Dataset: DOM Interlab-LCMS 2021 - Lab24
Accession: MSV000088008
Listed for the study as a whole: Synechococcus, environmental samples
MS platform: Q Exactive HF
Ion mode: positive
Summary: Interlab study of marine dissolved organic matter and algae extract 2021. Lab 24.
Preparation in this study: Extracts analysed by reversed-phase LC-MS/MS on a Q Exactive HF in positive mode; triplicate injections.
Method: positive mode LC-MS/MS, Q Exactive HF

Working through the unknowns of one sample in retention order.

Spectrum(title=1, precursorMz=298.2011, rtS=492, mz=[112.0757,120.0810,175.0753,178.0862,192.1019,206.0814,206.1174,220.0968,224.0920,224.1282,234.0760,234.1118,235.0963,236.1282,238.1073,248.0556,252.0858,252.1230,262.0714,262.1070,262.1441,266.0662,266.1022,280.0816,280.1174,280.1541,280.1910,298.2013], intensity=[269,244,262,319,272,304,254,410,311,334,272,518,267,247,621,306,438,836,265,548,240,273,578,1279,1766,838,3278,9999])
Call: Ion formula probably C16H28NO4+.

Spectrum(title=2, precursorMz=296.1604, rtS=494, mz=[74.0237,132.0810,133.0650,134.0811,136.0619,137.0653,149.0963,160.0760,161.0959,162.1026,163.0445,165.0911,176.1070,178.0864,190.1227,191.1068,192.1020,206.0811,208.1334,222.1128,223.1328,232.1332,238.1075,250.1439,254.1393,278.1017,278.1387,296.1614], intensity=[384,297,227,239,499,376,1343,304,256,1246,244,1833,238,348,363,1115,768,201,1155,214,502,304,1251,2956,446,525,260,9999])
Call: Ion formula probably C14H22N3O4+.
Fragment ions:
74.0237 = C2H4NO2+
132.0810 = C9H10N+
133.0650 = C9H9O+
134.0811 = C5H12NO3+
149.0963 = C10H13O+
160.0760 = C10H10NO+
161.0959 = C11H13O+
162.1026 = C9H12N3+
165.0911 = C10H13O2+
176.1070 = C11H14NO+
178.0864 = C10H12NO2+
190.1227 = C12H16NO+
191.1068 = C12H15O2+
192.1020 = C11H14NO2+
206.0811 = C11H12NO3+
208.1334 = C12H18NO2+
222.1128 = C12H16NO3+
223.1328 = C13H19O3+
238.1075 = C12H16NO4+
254.1393 = C13H20NO4+
296.1614 = precursor

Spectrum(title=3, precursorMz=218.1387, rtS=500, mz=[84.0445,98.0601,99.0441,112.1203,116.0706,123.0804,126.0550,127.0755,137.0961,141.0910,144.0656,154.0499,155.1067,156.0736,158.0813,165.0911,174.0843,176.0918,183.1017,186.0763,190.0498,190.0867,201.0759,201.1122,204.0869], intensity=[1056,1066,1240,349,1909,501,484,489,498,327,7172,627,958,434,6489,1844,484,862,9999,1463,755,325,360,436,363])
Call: The ion is C10H20NO4+. A better scan would help confirm this.
Fragment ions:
84.0445 = C4H6NO+
98.0601 = C5H8NO+
99.0441 = C5H7O2+
116.0706 = C5H10NO2+
123.0804 = C8H11O+
127.0755 = C7H11O2+
137.0961 = C9H13O+
144.0656 = C6H10NO3+
155.1067 = C9H15O2+
158.0813 = C7H12NO3+
165.0911 = C10H13O2+
176.0918 = C7H14NO4+
183.1017 = C10H15O3+
201.1122 = C10H17O4+

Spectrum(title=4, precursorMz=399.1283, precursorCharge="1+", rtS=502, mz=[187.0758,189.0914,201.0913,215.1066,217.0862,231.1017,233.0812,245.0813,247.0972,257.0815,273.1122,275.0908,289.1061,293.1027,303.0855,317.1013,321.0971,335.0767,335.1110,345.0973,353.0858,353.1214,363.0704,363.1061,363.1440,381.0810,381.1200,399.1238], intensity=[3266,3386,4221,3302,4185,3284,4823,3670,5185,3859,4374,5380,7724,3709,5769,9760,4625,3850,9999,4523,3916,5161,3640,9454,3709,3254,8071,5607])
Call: Ion C18H23O10+, likely [M+H]+ of C18H22O10; structure open.
Fragment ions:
187.0758 = C12H11O2+
189.0914 = C12H13O2+
201.0913 = C13H13O2+
215.1066 = C14H15O2+
217.0862 = C13H13O3+
231.1017 = C14H15O3+
233.0812 = C13H13O4+
245.0813 = C14H13O4+
247.0972 = C14H15O4+
257.0815 = C15H13O4+
273.1122 = C16H17O4+
275.0908 = C15H15O5+
293.1027 = C15H17O6+
321.0971 = C16H17O7+
335.0767 = C16H15O8+
345.0973 = C18H17O7+

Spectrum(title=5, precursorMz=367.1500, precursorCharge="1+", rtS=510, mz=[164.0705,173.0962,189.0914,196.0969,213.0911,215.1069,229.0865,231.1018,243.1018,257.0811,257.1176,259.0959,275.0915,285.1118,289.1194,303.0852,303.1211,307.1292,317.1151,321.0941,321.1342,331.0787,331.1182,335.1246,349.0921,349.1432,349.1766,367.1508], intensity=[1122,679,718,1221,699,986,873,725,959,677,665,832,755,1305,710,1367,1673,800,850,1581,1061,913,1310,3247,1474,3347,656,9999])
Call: Ion formula probably C17H23N2O7+. This ion alone may not settle the call.
Fragment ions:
164.0705 = C9H10NO2+
173.0962 = C12H13O+
189.0914 = C12H13O2+
196.0969 = C10H14NO3+
213.0911 = C14H13O2+
215.1069 = C14H15O2+
229.0865 = C14H13O3+
231.1018 = C14H15O3+
243.1018 = C15H15O3+
257.0811 = C15H13O4+
257.1176 = C16H17O3+
259.0959 = C15H15O4+
275.0915 = C15H15O5+
289.1194 = C15H17N2O4+
307.1292 = C15H19N2O5+
335.1246 = C16H19N2O6+
367.1508 = precursor

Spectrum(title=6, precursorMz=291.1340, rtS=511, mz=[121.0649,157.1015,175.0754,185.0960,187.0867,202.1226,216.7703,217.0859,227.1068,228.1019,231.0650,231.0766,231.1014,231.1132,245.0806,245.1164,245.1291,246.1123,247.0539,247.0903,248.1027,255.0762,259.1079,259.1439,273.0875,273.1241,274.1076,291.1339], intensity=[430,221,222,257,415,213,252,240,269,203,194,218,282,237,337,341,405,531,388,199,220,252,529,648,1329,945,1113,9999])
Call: The ion is C15H19N2O4+.
Fragment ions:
121.0649 = C8H9O+
157.1015 = C12H13+
175.0754 = C11H11O2+
185.0960 = C13H13O+
187.0867 = C11H11N2O+
202.1226 = C13H16NO+
217.0859 = C13H13O3+
228.1019 = C14H14NO2+
231.0650 = C13H11O4+
231.0766 = C12H11N2O3+
231.1014 = C14H15O3+
231.1132 = C13H15N2O2+
245.0806 = C14H13O4+
245.1291 = C14H17N2O2+
246.1123 = C14H16NO3+
259.1079 = C14H15N2O3+
273.1241 = C15H17N2O3+
274.1076 = C15H16NO4+
291.1339 = precursor

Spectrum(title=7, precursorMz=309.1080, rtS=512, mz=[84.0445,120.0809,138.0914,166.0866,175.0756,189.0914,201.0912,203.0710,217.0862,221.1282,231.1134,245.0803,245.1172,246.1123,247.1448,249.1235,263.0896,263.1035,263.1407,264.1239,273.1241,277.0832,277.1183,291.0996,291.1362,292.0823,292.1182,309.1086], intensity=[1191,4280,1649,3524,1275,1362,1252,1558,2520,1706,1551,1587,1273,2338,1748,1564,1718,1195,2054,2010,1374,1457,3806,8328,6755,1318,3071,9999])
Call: Ion formula probably C14H17N2O6+. The call may need more than this one scan.
Fragment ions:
84.0445 = C4H6NO+
120.0809 = C8H10N+
138.0914 = C8H12NO+
166.0866 = C9H12NO2+
175.0756 = C11H11O2+
189.0914 = C12H13O2+
201.0912 = C13H13O2+
203.0710 = C12H11O3+
217.0862 = C13H13O3+
221.1282 = C12H17N2O2+
231.1134 = C13H15N2O2+
263.1035 = C13H15N2O4+
277.0832 = C13H13N2O5+
292.0823 = C14H14NO6+
309.1086 = precursor

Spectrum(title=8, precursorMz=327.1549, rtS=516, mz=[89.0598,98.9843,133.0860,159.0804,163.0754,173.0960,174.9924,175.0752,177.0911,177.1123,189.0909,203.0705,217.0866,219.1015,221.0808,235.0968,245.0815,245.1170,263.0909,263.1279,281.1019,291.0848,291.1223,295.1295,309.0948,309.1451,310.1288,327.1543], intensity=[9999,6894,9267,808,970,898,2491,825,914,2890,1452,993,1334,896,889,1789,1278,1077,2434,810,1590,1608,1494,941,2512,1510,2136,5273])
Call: Ion formula probably C15H23N2O6+. This ion alone may not settle the call.
Fragment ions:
89.0598 = C4H9O2+
133.0860 = C6H13O3+
159.0804 = C11H11O+
163.0754 = C10H11O2+
173.0960 = C12H13O+
175.0752 = C11H11O2+
177.0911 = C11H13O2+
177.1123 = C8H17O4+
189.0909 = C12H13O2+
203.0705 = C12H11O3+
217.0866 = C13H13O3+
219.1015 = C13H15O3+
221.0808 = C12H13O4+
235.0968 = C13H15O4+
245.0815 = C14H13O4+
263.0909 = C14H15O5+
281.1019 = C14H17O6+
295.1295 = C14H19N2O5+
309.1451 = C15H21N2O5+
310.1288 = C15H20NO6+
327.1543 = precursor

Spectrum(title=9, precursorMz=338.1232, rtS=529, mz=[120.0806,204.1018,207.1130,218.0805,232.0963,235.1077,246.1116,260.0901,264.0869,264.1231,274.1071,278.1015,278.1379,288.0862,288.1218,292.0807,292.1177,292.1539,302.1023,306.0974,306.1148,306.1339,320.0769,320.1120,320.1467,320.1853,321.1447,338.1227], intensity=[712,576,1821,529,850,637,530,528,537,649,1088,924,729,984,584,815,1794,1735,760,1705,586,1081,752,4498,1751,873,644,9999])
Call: Ion formula probably C16H20NO7+.

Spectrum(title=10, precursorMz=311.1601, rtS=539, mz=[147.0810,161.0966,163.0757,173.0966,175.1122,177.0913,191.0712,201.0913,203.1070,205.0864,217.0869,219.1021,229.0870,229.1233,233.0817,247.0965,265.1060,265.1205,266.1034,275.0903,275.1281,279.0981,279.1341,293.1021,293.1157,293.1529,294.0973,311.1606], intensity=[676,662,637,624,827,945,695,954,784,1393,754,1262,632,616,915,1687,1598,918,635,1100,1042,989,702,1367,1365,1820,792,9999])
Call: Ion formula probably C15H23N2O5+. This ion alone may not settle the call.
Fragment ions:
147.0810 = C10H11O+
161.0966 = C11H13O+
163.0757 = C10H11O2+
173.0966 = C12H13O+
175.1122 = C12H15O+
177.0913 = C11H13O2+
191.0712 = C11H11O3+
201.0913 = C13H13O2+
203.1070 = C13H15O2+
205.0864 = C12H13O3+
217.0869 = C13H13O3+
219.1021 = C13H15O3+
229.0870 = C14H13O3+
233.0817 = C13H13O4+
247.0965 = C14H15O4+
266.1034 = C13H16NO5+
279.1341 = C14H19N2O4+
311.1606 = precursor

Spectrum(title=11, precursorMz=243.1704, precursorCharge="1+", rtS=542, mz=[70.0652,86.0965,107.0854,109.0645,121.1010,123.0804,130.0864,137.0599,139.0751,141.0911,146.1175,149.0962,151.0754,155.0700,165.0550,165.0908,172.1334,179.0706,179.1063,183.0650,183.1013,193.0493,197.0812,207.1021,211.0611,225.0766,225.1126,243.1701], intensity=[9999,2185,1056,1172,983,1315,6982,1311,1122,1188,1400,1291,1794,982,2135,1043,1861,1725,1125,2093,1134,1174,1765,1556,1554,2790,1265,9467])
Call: Ion formula probably C12H23N2O3+.
Fragment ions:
70.0652 = C4H8N+
86.0965 = C5H12N+
107.0854 = C8H11+
109.0645 = C7H9O+
121.1010 = C9H13+
123.0804 = C8H11O+
130.0864 = C6H12NO2+
139.0751 = C8H11O2+
141.0911 = C8H13O2+
146.1175 = C7H16NO2+
149.0962 = C10H13O+
151.0754 = C9H11O2+
155.0700 = C8H11O3+
165.0908 = C10H13O2+
172.1334 = C9H18NO2+
179.1063 = C11H15O2+
183.1013 = C10H15O3+
243.1701 = precursor

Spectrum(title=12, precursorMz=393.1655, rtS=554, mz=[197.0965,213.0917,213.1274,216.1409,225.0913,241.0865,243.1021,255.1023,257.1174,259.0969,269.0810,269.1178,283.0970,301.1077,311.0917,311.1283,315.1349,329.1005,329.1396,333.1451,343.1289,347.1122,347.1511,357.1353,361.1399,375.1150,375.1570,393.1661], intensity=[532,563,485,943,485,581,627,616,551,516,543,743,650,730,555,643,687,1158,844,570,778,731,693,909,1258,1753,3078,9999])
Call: Losses from the precursor: CH4O to 361.1399, C2H4O2 to 333.1451.

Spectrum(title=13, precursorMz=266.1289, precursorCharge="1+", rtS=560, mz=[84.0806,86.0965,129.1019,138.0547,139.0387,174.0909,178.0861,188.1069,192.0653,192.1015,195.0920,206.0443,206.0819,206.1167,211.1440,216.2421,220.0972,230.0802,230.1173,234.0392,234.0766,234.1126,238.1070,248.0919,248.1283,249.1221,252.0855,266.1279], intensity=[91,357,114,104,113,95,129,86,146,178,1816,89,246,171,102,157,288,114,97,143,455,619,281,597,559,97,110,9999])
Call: Small ions: 129.1019 C6H13N2O+, 86.0965 C5H12N+, 84.0806 C5H10N+.

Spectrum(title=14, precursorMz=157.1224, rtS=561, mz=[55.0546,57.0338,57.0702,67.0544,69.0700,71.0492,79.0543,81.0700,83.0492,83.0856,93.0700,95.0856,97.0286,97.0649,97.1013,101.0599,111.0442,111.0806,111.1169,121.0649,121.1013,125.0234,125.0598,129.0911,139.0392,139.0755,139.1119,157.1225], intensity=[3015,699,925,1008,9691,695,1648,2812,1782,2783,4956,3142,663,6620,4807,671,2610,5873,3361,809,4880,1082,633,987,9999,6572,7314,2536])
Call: Ion C9H17O2+, likely [M+H]+ of C9H16O2; structure open.
Fragment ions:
55.0546 = C4H7+
57.0338 = C3H5O+
57.0702 = C4H9+
67.0544 = C5H7+
69.0700 = C5H9+
71.0492 = C4H7O+
79.0543 = C6H7+
81.0700 = C6H9+
83.0492 = C5H7O+
83.0856 = C6H11+
93.0700 = C7H9+
95.0856 = C7H11+
97.0649 = C6H9O+
97.1013 = C7H13+
101.0599 = C5H9O2+
111.0806 = C7H11O+
111.1169 = C8H15+
121.1013 = C9H13+
129.0911 = C7H13O2+
139.1119 = C9H15O+
157.1225 = precursor

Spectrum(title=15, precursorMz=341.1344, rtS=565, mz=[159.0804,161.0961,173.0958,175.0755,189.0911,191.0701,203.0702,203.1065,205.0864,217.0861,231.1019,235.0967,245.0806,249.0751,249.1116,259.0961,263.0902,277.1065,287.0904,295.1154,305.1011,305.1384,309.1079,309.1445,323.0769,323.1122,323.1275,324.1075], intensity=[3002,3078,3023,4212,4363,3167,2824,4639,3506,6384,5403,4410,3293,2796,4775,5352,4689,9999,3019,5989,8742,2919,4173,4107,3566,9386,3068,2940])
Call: Losses from the precursor: NH3 to 324.1075, CH4O to 309.1079. Small ions: 173.0958 C12H13O+, 159.0804 C11H11O+.

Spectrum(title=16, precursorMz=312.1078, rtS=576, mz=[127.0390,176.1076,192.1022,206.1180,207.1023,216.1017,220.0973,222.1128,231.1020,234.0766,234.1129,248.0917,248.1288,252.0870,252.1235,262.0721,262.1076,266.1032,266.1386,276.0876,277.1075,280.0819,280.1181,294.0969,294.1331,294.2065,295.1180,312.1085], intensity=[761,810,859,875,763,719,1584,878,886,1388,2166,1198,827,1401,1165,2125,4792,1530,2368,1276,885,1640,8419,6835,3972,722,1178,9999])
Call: The ion is C14H18NO7+.
Fragment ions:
127.0390 = C6H7O3+
176.1076 = C11H14NO+
192.1022 = C11H14NO2+
206.1180 = C12H16NO2+
207.1023 = C12H15O3+
216.1017 = C13H14NO2+
220.0973 = C12H14NO3+
222.1128 = C12H16NO3+
234.0766 = C12H12NO4+
234.1129 = C13H16NO3+
248.0917 = C13H14NO4+
252.0870 = C12H14NO5+
262.0721 = C13H12NO5+
266.1032 = C13H16NO5+
276.0876 = C14H14NO5+
280.0819 = C13H14NO6+
294.0969 = C14H16NO6+
312.1085 = precursor

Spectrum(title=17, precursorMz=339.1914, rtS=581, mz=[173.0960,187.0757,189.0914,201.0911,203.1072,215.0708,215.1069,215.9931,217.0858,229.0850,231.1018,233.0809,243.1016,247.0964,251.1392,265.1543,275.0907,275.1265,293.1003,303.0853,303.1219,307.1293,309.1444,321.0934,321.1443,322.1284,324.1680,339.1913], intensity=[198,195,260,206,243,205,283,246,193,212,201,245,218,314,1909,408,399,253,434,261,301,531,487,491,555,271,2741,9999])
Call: Tentative formulas, best first: C17H27N2O5+ (score 0.24, explains 51%).

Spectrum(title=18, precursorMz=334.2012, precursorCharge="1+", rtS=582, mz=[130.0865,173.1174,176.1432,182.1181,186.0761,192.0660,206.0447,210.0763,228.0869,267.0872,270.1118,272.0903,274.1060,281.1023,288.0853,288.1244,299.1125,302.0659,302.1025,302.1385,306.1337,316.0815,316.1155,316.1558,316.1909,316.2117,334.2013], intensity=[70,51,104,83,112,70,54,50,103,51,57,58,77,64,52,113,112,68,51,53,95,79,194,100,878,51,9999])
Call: Ion C19H28NO4+, likely [M+H]+ of C19H27NO4; structure open.
Ranked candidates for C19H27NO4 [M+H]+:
0.46 Drotebanol, COc1ccc2c(c1OC)C13CCN(C)C(C2)C1(O)CCC(O)C3
0.54 none of these
Fragment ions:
130.0865 = C6H12NO2+
173.1174 = C9H17O3+
176.1432 = C12H18N+
182.1181 = C10H16NO2+
186.0761 = C8H12NO4+
192.0660 = C10H10NO3+
206.0447 = C10H8NO4+
210.0763 = C10H12NO4+
316.1909 = C19H26NO3+
334.2013 = precursor

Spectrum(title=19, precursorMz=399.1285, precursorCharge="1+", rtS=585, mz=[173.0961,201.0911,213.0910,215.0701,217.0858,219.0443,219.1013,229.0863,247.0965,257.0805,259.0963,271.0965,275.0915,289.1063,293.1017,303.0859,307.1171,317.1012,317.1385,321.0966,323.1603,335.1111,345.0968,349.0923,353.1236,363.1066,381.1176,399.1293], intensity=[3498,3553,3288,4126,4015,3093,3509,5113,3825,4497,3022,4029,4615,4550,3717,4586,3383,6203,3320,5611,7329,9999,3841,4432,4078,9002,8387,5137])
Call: Ion C18H23O10+, likely [M+H]+ of C18H22O10; structure open.
Fragment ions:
173.0961 = C12H13O+
201.0911 = C13H13O2+
213.0910 = C14H13O2+
215.0701 = C13H11O3+
217.0858 = C13H13O3+
219.1013 = C13H15O3+
229.0863 = C14H13O3+
247.0965 = C14H15O4+
257.0805 = C15H13O4+
259.0963 = C15H15O4+
271.0965 = C16H15O4+
275.0915 = C15H15O5+
293.1017 = C15H17O6+
303.0859 = C16H15O6+
307.1171 = C16H19O6+
321.0966 = C16H17O7+
345.0968 = C18H17O7+
349.0923 = C17H17O8+
353.1236 = C17H21O8+
381.1176 = C18H21O9+
399.1293 = precursor
